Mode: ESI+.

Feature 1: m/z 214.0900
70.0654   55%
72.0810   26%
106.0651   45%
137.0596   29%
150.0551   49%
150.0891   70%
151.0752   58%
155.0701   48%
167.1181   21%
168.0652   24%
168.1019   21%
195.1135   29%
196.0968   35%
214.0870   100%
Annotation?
By mass alone: 106.0651 C7H8N+, 72.0810 C4H10N+, 70.0654 C4H8N+. Commonly read as 70.0654 (proline immonium), though other structures fit. RT = 56 s

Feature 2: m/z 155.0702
67.0545   11% "C5H7+ (C3H4O3 lost)"
81.0700   55% "C6H9+ (C2H2O3 lost)"
83.0493   13% "C5H7O+ (C3H4O2 lost)"
85.0648   18% "C5H9O+ (C3H2O2 lost)"
95.0492   11% "C6H7O+ (C2H4O2 lost)"
109.0648   58% "C7H9O+ (CH2O2 lost)"
110.0713   100%
111.0440   38% "C6H7O2+ (C2H4O lost)"
112.0755   13%
127.0754   13% "C7H11O2+ (CO lost)"
136.0392   12%
137.0598   22% "C8H9O2+ (H2O lost)"
138.0911   14%
155.0704   37% "C8H11O3+ precursor"
Identity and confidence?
Ion formula C8H11O3+; adduct and structure open. RT = 56 s

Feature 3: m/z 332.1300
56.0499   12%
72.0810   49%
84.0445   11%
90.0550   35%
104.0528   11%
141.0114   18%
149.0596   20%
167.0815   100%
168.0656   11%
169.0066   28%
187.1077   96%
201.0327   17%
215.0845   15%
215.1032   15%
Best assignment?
By mass alone: 168.0656 C8H10NO3+, 90.0550 C3H8NO2+, 84.0445 C4H6NO+, 72.0810 C4H10N+, 56.0499 C3H6N+. RT = 57 s

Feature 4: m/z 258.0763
58.0655   27% "C3H8N+"
61.0401   31%
79.0546   16% "C6H7+"
84.0808   95% "C5H10N+"
112.0504   46%
130.0862   67% "C6H12NO2+"
138.0910   22% "C8H12NO+"
177.0909   18%
190.0754   22%
194.0182   19%
197.1156   30%
216.0540   22%
234.0653   30%
258.0767   100% "C9H17NNaO4S+ precursor"
Annotation?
C9H17NNaO4S+; most likely C9H17NO4S as [M+Na]+. No structure assigned. Likely class: Carboxylic acids and derivatives. Another ion of the same compound would help confirm this. RT = 57 s

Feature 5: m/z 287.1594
81.0700   15% "C6H9+"
83.0604   10% "C4H7N2+"
84.0444   39% "C4H6NO+"
95.0854   35% "C7H11+"
99.0803   62% "C6H11O+"
101.0709   21% "C4H9N2O+"
123.0803   43% "C8H11O+"
129.0657   36% "C5H9N2O2+"
130.0498   100% "C5H8NO3+"
140.1069   12% "C8H14NO+"
141.0909   26% "C8H13O2+"
147.0763   42% "C5H11N2O3+"
158.1175   19% "C8H16NO2+"
287.1600   12% "C13H23N2O5+ precursor"
What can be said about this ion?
C13H23N2O5+; most likely C13H22N2O5 as [M+H]+. No structure assigned. Likely class: Carboxylic acids and derivatives. RT = 57 s

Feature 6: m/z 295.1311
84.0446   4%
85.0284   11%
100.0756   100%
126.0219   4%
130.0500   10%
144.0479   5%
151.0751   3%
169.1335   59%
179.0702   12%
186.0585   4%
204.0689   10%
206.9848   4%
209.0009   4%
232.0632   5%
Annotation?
Neutral losses: C3H9NO2 to 204.0689. By mass alone: 169.1335 C9H17N2O+, 130.0500 C5H8NO3+, 100.0756 C5H10NO+, 85.0284 C4H5O2+. Tentative formulas, best first: C11H23N2O5S+ (84% of fragment height). RT = 58 s

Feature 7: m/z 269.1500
82.0653   23% "C5H8N+"
84.0445   31% "C4H6NO+"
84.0808   24% "C5H10N+"
95.0855   29% "C7H11+"
123.0805   30% "C8H11O+"
130.0499   67% "C5H8NO3+"
164.1069   100% "C10H14NO+"
180.0592   31%
181.1333   27% "C10H17N2O+ (C3H4O3 lost)"
182.0272   23%
222.1060   18%
223.1441   20% "C12H19N2O2+ (CH2O2 lost)"
250.1429   20%
269.1495   35% "C13H21N2O4+ precursor"
Identity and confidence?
C13H21N2O4+; most likely C13H20N2O4 as [M+H]+. No structure assigned. Likely class: Carboxylic acids and derivatives. RT = 58 s

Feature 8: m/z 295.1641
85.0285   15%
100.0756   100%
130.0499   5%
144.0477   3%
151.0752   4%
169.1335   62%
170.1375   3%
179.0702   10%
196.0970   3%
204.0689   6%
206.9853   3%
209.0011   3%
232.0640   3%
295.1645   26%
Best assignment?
Tentative formulas, best first: C15H23N2O4+ (68% of fragment height). If right, neutral C15H22N2O4, [M+H]+. Under C15H23N2O4+: fragment formulas: 179.0702 C10H11O3+, 169.1335 C9H17N2O+, 130.0499 C5H8NO3+, 100.0756 C5H10NO+, 85.0285 C4H5O2+. RT = 59 s

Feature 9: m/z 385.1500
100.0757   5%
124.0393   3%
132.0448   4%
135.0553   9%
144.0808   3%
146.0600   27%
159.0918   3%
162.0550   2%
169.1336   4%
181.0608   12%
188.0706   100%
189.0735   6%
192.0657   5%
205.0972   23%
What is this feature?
Tentative formulas, best first: C19H21N4O5+ (92% of fragment height). If right, neutral C19H20N4O5, [M+H]+. Under C19H21N4O5+: assigned ions: 205.0972 C11H13N2O2+, 192.0657 C10H10NO3+, 188.0706 C11H10NO2+, 181.0608 C8H9N2O3+, 146.0600 C9H8NO+, 135.0553 C7H7N2O+, 100.0757 C5H10NO+. RT = 59 s

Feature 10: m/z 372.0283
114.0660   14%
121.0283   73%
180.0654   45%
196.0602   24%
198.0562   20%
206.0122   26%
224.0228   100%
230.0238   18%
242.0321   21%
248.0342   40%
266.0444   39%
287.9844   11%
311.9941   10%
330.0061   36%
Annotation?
By mass alone: 114.0660 C4H8N3O+. RT = 59 s

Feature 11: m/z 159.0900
55.0546   7% "C4H7+"
57.0703   14%
68.0497   100% "C4H6N+ (C6H5N lost)"
70.0653   5% "C4H8N+ (C6H3N lost)"
72.0810   10%
76.0394   14%
83.0492   35%
85.0648   9%
112.1119   10%
130.0650   9% "C9H8N+ (CH3N lost)"
132.0806   34% "C9H10N+ (HCN lost)"
135.0075   9%
140.1069   7%
159.0916   47% "C10H11N2+ precursor"
What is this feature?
C10H11N2+; most likely C10H10N2 as [M+H]+. No structure assigned. RT = 59 s

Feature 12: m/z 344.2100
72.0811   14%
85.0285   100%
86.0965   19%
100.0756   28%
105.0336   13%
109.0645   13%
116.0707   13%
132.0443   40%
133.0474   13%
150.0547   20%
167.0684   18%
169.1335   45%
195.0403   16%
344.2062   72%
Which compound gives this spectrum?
By mass alone: 169.1335 C9H17N2O+, 116.0707 C5H10NO2+, 109.0645 C7H9O+, 100.0756 C5H10NO+, 86.0965 C5H12N+, 85.0285 C4H5O2+, 72.0811 C4H10N+. Commonly read as 86.0965 (leucine or isoleucine immonium), though other structures fit. RT = 60 s

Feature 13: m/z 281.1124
70.0290   31% "C3H4NO+"
74.0239   9% "C2H4NO2+"
88.0393   3%
120.0807   100% "C8H10N+"
121.0841   4%
130.0649   3%
131.0490   3%
166.0862   40% "C9H12NO2+"
167.0898   2%
189.1021   4%
218.0812   4%
235.1076   36% "C12H15N2O3+ (CH2O2 lost)"
236.1112   2%
281.1127   10% "C13H17N2O5+ precursor"
What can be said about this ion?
[M+H]+ of C13H16N2O5; best candidate, uncertain: beta-aspartyl-phenylalanine, NC(CC(=O)NC(Cc1ccccc1)C(=O)O)C(=O)O. RT = 61 s.
Structure candidates for C13H16N2O5 [M+H]+, most likely first: beta-aspartyl-phenylalanine, NC(CC(=O)NC(Cc1ccccc1)C(=O)O)C(=O)O, p=0.62; Asp-Phe, NC(CC(=O)O)C(=O)NC(Cc1ccccc1)C(=O)O, p=0.05; other, p=0.33

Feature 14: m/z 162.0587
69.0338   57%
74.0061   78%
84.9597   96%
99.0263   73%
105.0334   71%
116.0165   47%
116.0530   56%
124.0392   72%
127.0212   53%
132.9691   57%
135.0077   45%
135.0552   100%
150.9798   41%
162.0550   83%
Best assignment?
Neutral losses: H2O + NH3 to 127.0212, CH2O2 to 116.0530, C2H6O to 116.0165. By mass alone: 69.0338 C4H5O+. RT = 61 s

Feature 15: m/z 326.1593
60.0811   16% "C3H10N+"
70.0654   6% "C4H8N+"
85.0284   100% "C4H5O2+"
120.0443   35% "C7H6NO+"
132.0443   94% "C8H6NO+"
137.0597   10% "C8H9O2+"
150.0550   23% "C8H8NO2+"
165.0546   85% "C9H9O3+"
166.0863   9% "C9H12NO2+"
183.0649   11% "C9H11O4+"
195.0762   11%
198.0550   10%
267.0863   10% "C13H15O6+ (C3H9N lost)"
326.1595   73% "C16H24NO6+ precursor"
Which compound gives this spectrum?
C16H24NO6+; most likely C16H23NO6 as [M+H]+. No structure assigned. RT = 62 s

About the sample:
Sample origin: Homo sapiens
Instrument: Q Exactive
Preparation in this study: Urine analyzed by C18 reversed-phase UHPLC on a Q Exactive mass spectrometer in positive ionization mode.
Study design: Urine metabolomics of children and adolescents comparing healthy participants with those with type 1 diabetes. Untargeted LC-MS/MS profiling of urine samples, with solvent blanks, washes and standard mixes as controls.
Material: urine
Method: C18 RP-UHPLC positive mode, Q Exactive
Clinical group: healthy
Project: SEED Grants - - Urine
Keywords: GNPS, Urine, SEED Grants, Metabolomics
MassIVE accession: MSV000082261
